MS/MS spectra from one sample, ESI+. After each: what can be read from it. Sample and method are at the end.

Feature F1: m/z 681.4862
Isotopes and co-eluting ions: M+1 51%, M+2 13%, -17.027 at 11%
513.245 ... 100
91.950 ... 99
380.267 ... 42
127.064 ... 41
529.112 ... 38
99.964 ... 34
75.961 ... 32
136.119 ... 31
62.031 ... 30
Tentative composition C41H70KO5+. This ion alone may not settle the call. Much of the strong signal is not assigned to this ion. tR 12.4 min. Collision energy 27.5.

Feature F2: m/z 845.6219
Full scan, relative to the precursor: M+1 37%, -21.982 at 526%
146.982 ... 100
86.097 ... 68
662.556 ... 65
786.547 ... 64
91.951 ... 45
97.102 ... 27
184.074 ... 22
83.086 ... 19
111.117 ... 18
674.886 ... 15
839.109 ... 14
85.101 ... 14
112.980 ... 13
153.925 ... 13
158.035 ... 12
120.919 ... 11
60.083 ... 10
Likely the lipid PC O-40:5 (C48H88NO7P, [M+Na]+). The selected precursor is its M+1 isotope peak. tR 12.4 min. Collision energy 27.5.

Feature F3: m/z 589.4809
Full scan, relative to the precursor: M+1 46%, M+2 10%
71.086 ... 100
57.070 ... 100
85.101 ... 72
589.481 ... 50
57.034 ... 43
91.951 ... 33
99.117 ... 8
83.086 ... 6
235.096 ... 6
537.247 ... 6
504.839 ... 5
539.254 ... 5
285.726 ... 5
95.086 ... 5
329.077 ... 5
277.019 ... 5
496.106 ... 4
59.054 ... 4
Fragments with one fitting formula: 99.117 C7H15+, 85.101 C6H13+, 83.086 C6H11+, 71.086 C5H11+, 57.070 C4H9+, 57.034 C3H5O+. Formula candidates: C37H65O5+ 0.43; C32H65N2O7+ 0.08. tR 12.4 min. Collision energy 27.5.

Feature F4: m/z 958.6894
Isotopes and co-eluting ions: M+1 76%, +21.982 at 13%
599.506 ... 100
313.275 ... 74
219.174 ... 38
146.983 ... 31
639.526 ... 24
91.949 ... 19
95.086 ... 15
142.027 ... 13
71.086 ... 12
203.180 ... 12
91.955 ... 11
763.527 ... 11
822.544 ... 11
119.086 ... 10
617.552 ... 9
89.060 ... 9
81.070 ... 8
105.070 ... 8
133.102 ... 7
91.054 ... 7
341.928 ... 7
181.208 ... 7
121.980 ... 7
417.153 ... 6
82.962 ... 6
Fragments with one fitting formula: 133.102 C10H13+, 119.086 C9H11+, 95.086 C7H11+, 91.054 C7H7+, 89.060 C4H9O2+, 81.070 C6H9+, 71.086 C5H11+. tR 12.4 min. Collision energy 27.5.

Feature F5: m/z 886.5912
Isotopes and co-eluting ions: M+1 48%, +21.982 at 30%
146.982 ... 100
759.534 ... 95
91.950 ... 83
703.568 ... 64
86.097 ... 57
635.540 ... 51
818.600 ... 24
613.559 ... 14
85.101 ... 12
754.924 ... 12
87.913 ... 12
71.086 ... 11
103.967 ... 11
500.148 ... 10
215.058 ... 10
Fragments with one fitting formula: 86.097 C5H12N+, 85.101 C6H13+, 71.086 C5H11+. Commonly read as 86.097 (leucine or isoleucine immonium), though other structures fit. tR 12.4 min. Collision energy 27.5.

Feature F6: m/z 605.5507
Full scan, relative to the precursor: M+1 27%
95.086 ... 100 "C7H11+"
91.949 ... 85
605.551 ... 80 "C39H73O4+ precursor"
83.086 ... 80 "C6H11+"
81.070 ... 76 "C6H9+"
57.070 ... 68 "C4H9+"
109.101 ... 65 "C8H13+"
69.070 ... 57 "C5H9+"
111.118 ... 55 "C8H15+"
97.102 ... 55 "C7H13+"
71.086 ... 52 "C5H11+"
85.102 ... 45 "C6H13+"
135.117 ... 41 "C10H15+"
91.955 ... 36
67.055 ... 34 "C5H7+"
123.118 ... 29 "C9H15+"
265.253 ... 27 "C18H33O+"
55.055 ... 25 "C4H7+"
93.070 ... 24 "C7H9+"
121.102 ... 20 "C9H13+"
135.060 ... 15
99.951 ... 15
Tentative composition C39H73O4+. tR 12.4 min. Collision energy 27.5.

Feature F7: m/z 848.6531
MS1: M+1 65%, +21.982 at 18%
184.074 ... 100 "C5H15NO4P+"
146.982 ... 14
665.542 ... 10
86.097 ... 9 "C5H12N+"
91.954 ... 6
848.662 ... 4 "C50H91NO7P+ precursor"
644.089 ... 3
181.199 ... 3
113.937 ... 2
102.937 ... 2
151.991 ... 2
C50H91NO7P+; most likely C50H90NO7P as [M+H]+. No structure assigned. A better scan would help confirm this. tR 12.4 min. Collision energy 27.5.

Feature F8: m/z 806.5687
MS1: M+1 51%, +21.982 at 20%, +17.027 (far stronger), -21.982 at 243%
184.074 ... 100 "C5H15NO4P+"
91.953 ... 11
86.097 ... 6 "C5H12N+"
623.498 ... 5
146.982 ... 4
121.052 ... 3
504.093 ... 3
504.169 ... 3
421.121 ... 3
175.009 ... 2
C46H81NO8P+; most likely C46H80NO8P as [M+H]+. No structure assigned. tR 12.4 min. Collision energy 27.5.

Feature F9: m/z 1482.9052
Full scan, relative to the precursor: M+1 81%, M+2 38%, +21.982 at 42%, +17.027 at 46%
204.087 ... 100 "C8H14NO5+"
264.269 ... 84 "C18H34N+"
186.077 ... 59 "C8H12NO4+"
126.055 ... 29 "C6H8NO2+"
144.066 ... 24 "C6H10NO3+"
138.055 ... 21 "C7H8NO2+"
290.088 ... 15 "C11H16NO8+"
630.620 ... 14
282.280 ... 12 "C18H36NO+"
168.066 ... 11 "C8H10NO3+"
252.269 ... 8 "C17H34N+"
612.610 ... 5
792.672 ... 4
366.141 ... 4
127.039 ... 2
308.099 ... 2
197.045 ... 2
C73H132N3O27+; most likely C73H131N3O27 as [M+H]+. No structure assigned. tR 12.5 min. Collision energy 27.5.
Candidates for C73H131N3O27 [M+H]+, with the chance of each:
CCCCCCCCC=CCCCCCCCCCCCCCC(=O)NC(COC1OC(CO)C(OC2OC(CO)C(OC3OC(CO)C(O)C(O)C3NC(C)=O)C(OC3(C(=O)O)CC(O)C(NC(=O)CO)C(C(O)C(O)CO)O3)C2O)C(O)C1O)C(O)C=CCCCCCCCCCCCCC (0.10)
something else (0.90)

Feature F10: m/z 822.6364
146.982 ... 100
184.074 ... 68 "C5H15NO4P+"
639.534 ... 51
86.097 ... 35 "C5H12N+"
617.552 ... 19 "C40H73O4+"
763.527 ... 11
95.086 ... 4 "C7H11+"
465.240 ... 3
81.070 ... 3
71.059 ... 3
109.102 ... 2
The ion is C48H89NO7P+. Class: Glycerophospholipids. A better scan would help confirm this. The spectrum may be mixed. tR 12.5 min. Collision energy 27.5.

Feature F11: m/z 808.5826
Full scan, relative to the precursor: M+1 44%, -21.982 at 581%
184.074 ... 100
146.982 ... 90 "C2H5NaO4P+"
625.519 ... 45
86.097 ... 34 "C5H12N+"
603.540 ... 17 "C39H71O4+"
91.951 ... 8
749.505 ... 6 "C41H75NaO8P+ (C3H9N lost)"
95.086 ... 5 "C7H11+"
808.585 ... 4 "C44H84NNaO8P+ precursor"
57.070 ... 3
188.009 ... 3
71.086 ... 3
465.240 ... 3
81.071 ... 2
164.994 ... 2
125.000 ... 2
507.904 ... 2
Tentative composition C44H84NNaO8P+. tR 12.5 min. Collision energy 27.5.

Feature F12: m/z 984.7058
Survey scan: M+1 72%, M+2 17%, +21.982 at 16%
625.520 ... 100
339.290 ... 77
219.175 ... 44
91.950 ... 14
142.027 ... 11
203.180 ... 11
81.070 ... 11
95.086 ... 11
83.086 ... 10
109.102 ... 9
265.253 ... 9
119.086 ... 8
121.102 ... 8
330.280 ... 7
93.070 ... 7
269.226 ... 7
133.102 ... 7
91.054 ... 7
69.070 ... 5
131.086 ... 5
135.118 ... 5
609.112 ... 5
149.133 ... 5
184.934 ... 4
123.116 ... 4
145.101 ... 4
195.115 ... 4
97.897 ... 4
Fragments with one fitting formula: 135.118 C10H15+, 133.102 C10H13+, 131.086 C10H11+, 121.102 C9H13+, 119.086 C9H11+, 109.102 C8H13+, 95.086 C7H11+, 93.070 C7H9+, 83.086 C6H11+, 81.070 C6H9+, 69.070 C5H9+. tR 12.5 min. Collision energy 27.5.

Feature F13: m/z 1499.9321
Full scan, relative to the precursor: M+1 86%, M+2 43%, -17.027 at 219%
204.087 ... 100 "C8H14NO5+"
264.269 ... 63 "C18H34N+"
186.077 ... 52 "C8H12NO4+"
126.056 ... 20 "C6H8NO2+"
144.066 ... 20 "C6H10NO3+"
138.056 ... 17 "C7H8NO2+"
630.620 ... 17
290.088 ... 15 "C11H16NO8+"
168.066 ... 8 "C8H10NO3+"
282.280 ... 6 "C18H36NO+"
366.141 ... 6 "C14H24NO10+"
252.270 ... 5 "C17H34N+"
612.609 ... 5
792.673 ... 4
308.101 ... 3
614.627 ... 3
Tentative composition C73H135N4O27+. This ion alone may not settle the call. tR 12.5 min. Collision energy 27.5.

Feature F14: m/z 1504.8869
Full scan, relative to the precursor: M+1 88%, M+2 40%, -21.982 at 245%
1197.800 ... 100
994.721 ... 9
133.091 ... 5
1460.903 ... 4 "C72H131N3NaO25+ (CO2 lost)"
C73H131N3NaO27+; most likely C73H131N3O27 as [M+Na]+. No structure assigned. This ion alone may not settle the call. tR 12.5 min. Collision energy 27.5.

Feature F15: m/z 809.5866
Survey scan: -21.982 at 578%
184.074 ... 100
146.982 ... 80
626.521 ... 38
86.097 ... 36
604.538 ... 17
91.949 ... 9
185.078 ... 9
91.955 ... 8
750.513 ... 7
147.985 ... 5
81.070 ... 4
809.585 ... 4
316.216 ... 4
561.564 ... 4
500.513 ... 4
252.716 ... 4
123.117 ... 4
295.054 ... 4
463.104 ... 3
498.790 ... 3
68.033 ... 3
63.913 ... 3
Tentative composition C44H84NNaO8P+. The selected precursor is its M+1 isotope peak. tR 12.5 min. Collision energy 27.5.

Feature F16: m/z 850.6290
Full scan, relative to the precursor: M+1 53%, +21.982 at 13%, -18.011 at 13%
184.074 ... 100 "C5H15NO4P+"
91.953 ... 5
86.097 ... 4 "C5H12N+"
185.078 ... 3
Tentative composition C49H89NO8P+. tR 12.5 min. Collision energy 27.5.

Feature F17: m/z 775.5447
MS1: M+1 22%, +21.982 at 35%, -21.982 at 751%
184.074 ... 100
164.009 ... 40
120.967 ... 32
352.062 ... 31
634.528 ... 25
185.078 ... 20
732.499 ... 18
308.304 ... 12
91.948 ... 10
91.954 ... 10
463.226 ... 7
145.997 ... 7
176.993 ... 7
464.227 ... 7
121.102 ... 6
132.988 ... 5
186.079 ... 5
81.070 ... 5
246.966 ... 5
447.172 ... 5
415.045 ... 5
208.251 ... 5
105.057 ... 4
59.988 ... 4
Neutral losses: C2H8NO4P to 634.528. Fragments with one fitting formula: 121.102 C9H13+, 81.070 C6H9+. tR 12.5 min. Collision energy 27.5.

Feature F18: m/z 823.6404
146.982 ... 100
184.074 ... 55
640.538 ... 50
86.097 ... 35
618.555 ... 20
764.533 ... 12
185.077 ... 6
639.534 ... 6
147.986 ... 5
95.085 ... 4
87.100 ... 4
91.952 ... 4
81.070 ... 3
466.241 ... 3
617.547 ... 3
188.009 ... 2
Tentative composition C48H89NO7P+. The selected precursor is its M+1 isotope peak. The spectrum may be mixed. tR 12.6 min. Collision energy 27.5.

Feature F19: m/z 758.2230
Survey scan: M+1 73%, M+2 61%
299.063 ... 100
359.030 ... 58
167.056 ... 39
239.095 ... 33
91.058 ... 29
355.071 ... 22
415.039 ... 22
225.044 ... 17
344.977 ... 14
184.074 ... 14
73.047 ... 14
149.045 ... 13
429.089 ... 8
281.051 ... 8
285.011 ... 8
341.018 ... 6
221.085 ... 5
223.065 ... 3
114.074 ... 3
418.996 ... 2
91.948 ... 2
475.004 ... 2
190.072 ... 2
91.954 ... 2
Likely siloxane background ion. tR 12.6 min. Collision energy 27.5.

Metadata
Source: Mus musculus
Instrument: Thermo Q Exactive Orbitrap
Study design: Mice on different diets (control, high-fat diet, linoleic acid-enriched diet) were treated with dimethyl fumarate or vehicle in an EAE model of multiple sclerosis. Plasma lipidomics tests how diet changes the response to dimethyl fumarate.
Sample metadata: treatment: dimethyl fumarate; medium: high-fat diet; material: blood plasma; sample source: Plasma; diet: HFD
Dataset: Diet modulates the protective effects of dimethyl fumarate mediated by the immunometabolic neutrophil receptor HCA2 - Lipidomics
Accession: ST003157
